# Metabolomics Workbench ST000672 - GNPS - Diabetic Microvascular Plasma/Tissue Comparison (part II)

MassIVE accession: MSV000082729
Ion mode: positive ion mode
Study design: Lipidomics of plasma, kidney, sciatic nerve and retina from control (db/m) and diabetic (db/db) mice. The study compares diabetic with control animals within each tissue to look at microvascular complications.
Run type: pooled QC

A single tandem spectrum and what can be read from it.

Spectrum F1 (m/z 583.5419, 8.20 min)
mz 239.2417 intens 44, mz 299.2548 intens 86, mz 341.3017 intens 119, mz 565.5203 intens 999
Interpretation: The ion is C38H72NaO2+. This ion alone may not settle the call. Much of the strong signal is not assigned to this ion.
